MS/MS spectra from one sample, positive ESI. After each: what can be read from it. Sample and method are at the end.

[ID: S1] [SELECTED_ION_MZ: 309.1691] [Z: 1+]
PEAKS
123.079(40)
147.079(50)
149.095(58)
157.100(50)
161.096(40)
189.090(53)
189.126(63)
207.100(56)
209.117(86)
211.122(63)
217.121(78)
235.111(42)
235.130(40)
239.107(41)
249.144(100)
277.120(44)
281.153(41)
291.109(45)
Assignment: Ion formula probably C17H25O5+. Observed at 14.8 min.

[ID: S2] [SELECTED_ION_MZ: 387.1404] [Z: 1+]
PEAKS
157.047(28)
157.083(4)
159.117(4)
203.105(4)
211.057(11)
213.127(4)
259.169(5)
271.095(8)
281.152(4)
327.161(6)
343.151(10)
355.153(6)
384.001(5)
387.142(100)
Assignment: Mass differences fit CO2 to 343.151. Low-mass fragments fit 159.117 C12H15+. Ranked ion formulas (unconfirmed): C19H24NaO7+ (score 0.08, explains 53%). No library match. Observed at 14.9 min.

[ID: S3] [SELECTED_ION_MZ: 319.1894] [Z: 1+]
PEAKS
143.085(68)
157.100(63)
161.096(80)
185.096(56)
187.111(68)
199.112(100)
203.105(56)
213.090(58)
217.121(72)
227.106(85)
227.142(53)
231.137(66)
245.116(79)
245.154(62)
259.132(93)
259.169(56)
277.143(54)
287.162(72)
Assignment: Ion formula probably C19H27O4+. Observed at 15.0 min.
Peak assignments: 143.085 C11H11+ (C8H16O4 lost) | 157.100 C12H13+ (C7H14O4 lost) | 161.096 C11H13O+ (C8H14O3 lost) | 185.096 C13H13O+ (C6H14O3 lost) | 187.111 C13H15O+ (C6H12O3 lost) | 199.112 C14H15O+ (C5H12O3 lost) | 203.105 C13H15O2+ (C6H12O2 lost) | 217.121 C14H17O2+ (C5H10O2 lost) | 227.142 C16H19O+ (C3H8O3 lost) | 231.137 C15H19O2+ (C4H8O2 lost) | 245.116 C15H17O3+ (C4H10O lost) | 245.154 C16H21O2+ (C3H6O2 lost) | 259.132 C16H19O3+ (C3H8O lost) | 259.169 C17H23O2+ (C2H4O2 lost) | 277.143 C16H21O4+ (C3H6 lost)

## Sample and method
Source given for the study: environmental samples
MS platform: Q Exactive
Preparation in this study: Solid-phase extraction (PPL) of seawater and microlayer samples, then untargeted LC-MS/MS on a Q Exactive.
Setting: seaspray mesocosm
Extract: solid-phase extraction (PPL)
Material: dissolved organic matter
Study: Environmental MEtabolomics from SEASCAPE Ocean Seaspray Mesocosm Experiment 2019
